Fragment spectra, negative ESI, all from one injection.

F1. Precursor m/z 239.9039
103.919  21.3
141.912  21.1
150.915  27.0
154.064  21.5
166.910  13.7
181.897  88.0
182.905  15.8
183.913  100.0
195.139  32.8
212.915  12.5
Likely inorganic or metal-containing ion. Retention time: 211 s. CE 30.

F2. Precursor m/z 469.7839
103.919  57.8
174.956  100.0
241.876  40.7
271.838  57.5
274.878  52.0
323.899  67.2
Likely inorganic or metal-containing ion. Retention time: 345 s. CE 30.

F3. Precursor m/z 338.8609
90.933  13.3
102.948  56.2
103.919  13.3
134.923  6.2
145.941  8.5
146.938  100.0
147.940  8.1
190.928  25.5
Likely inorganic or metal-containing ion. Retention time: 158 s. CE 30.

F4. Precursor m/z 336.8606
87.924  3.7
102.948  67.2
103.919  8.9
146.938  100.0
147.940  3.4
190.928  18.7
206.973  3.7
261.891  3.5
Likely inorganic or metal-containing ion. Retention time: 279 s. CE 30.

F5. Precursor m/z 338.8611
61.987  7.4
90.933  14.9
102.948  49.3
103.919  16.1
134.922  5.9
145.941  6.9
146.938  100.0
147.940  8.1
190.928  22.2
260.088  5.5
Likely inorganic or metal-containing ion. Retention time: 365 s. CE 30.

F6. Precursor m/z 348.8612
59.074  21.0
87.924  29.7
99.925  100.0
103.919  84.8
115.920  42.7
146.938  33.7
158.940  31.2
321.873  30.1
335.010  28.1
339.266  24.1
Likely inorganic or metal-containing ion. Retention time: 308 s. CE 30.

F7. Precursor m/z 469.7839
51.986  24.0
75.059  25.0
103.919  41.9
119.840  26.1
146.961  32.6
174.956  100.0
Likely inorganic or metal-containing ion. Retention time: 190 s. CE 30.

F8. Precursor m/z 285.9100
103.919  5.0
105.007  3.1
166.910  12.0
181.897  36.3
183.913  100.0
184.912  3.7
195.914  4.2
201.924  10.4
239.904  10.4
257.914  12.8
Likely inorganic or metal-containing ion. Retention time: 295 s. CE 30.

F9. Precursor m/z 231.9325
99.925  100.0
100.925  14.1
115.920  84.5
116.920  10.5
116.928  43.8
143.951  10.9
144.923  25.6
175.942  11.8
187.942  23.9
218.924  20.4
Likely inorganic or metal-containing ion. Retention time: 210 s. CE 30.

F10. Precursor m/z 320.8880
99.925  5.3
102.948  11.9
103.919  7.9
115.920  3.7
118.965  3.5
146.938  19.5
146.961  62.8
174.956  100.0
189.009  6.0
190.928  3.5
Likely inorganic or metal-containing ion. Retention time: 327 s. CE 30.

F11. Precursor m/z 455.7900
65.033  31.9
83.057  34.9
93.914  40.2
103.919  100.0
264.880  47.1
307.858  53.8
Likely inorganic or metal-containing ion. Retention time: 164 s. CE 30.

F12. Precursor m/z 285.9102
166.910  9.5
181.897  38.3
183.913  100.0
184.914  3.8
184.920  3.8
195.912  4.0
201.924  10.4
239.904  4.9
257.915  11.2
Likely inorganic or metal-containing ion. Retention time: 255 s. CE 30.

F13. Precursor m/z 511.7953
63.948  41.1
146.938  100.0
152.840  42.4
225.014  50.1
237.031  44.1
Likely inorganic or metal-containing ion. Retention time: 191 s. CE 30.

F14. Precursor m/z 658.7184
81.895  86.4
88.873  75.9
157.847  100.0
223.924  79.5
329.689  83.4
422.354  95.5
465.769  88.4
Likely inorganic or metal-containing ion. Retention time: 191 s. CE 30.

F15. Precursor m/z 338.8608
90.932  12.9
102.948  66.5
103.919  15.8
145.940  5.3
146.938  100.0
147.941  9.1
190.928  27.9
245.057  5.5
Likely inorganic or metal-containing ion. Retention time: 312 s. CE 30.

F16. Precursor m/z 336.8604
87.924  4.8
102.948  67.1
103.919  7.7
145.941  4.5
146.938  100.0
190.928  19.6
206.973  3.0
Likely inorganic or metal-containing ion. Retention time: 348 s. CE 30.

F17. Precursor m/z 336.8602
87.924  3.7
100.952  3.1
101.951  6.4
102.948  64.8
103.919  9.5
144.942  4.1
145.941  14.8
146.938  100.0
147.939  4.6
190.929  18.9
Likely inorganic or metal-containing ion. Retention time: 160 s. CE 30.

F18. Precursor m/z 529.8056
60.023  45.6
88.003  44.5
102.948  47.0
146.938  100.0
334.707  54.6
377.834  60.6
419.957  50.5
Likely inorganic or metal-containing ion. Retention time: 346 s. CE 30.

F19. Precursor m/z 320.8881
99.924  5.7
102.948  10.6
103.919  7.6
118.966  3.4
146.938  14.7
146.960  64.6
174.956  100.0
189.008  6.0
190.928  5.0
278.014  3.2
Likely inorganic or metal-containing ion. Retention time: 211 s. CE 30.

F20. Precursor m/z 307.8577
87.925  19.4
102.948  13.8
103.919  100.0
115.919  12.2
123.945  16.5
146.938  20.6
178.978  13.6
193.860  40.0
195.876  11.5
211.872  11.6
Likely inorganic or metal-containing ion. Retention time: 340 s. CE 30.

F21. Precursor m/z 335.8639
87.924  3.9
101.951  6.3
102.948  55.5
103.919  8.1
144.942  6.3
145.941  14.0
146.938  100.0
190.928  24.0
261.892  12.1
Likely inorganic or metal-containing ion. Retention time: 164 s. CE 30.

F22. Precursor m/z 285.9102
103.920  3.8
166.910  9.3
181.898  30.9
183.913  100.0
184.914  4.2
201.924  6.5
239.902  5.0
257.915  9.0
Likely inorganic or metal-containing ion. Retention time: 215 s. CE 30.

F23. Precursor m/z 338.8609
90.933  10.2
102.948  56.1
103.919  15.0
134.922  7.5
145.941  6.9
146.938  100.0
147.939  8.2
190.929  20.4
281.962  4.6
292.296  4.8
Likely inorganic or metal-containing ion. Retention time: 246 s. CE 30.

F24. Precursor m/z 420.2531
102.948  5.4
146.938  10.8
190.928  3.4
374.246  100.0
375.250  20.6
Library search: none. Tentative formulas, best first: C20H39NO6P-, score 0.10. Retention time: 170 s. CE 30.

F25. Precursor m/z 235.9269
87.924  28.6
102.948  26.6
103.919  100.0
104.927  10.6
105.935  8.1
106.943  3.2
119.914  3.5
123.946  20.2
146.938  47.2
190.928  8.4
Likely inorganic or metal-containing ion. Retention time: 223 s. CE 30.

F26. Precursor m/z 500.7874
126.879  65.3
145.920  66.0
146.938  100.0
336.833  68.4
Likely inorganic or metal-containing ion. Retention time: 345 s. CE 30.

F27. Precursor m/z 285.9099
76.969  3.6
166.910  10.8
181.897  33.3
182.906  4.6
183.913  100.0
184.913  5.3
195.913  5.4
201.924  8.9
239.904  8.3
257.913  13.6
Likely inorganic or metal-containing ion. Retention time: 316 s. CE 30.

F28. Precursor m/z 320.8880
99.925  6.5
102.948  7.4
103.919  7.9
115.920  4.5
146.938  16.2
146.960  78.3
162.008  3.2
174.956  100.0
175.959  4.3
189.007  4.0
Likely inorganic or metal-containing ion. Retention time: 294 s. CE 30.

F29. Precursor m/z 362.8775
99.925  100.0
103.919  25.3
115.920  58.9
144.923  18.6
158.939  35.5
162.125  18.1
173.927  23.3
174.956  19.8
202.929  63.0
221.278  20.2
Likely inorganic or metal-containing ion. Retention time: 308 s. CE 30.

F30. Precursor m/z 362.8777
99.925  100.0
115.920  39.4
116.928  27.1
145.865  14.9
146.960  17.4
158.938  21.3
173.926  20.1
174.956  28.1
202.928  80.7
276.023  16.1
Likely inorganic or metal-containing ion. Retention time: 219 s. CE 30.

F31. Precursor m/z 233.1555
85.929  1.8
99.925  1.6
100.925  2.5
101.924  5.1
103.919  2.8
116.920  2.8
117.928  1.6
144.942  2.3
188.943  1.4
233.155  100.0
Likely inorganic or metal-containing ion. Retention time: 244 s. CE 30.

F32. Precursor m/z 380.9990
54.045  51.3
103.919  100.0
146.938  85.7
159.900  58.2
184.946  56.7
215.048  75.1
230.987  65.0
Likely inorganic or metal-containing ion. Retention time: 165 s. CE 30.

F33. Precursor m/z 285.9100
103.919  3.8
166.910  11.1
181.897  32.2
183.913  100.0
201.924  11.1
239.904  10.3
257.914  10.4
Likely inorganic or metal-containing ion. Retention time: 171 s. CE 30.

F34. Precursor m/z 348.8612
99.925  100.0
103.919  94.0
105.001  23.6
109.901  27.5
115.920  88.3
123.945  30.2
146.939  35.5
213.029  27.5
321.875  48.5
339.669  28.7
Likely inorganic or metal-containing ion. Retention time: 348 s. CE 30.

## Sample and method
Source given for the study: Reticulitermes speratus
Instrument: Q Exactive
Sample: tissue: King food; isolate: KF_MT548; organism: Reticulitermes speratus
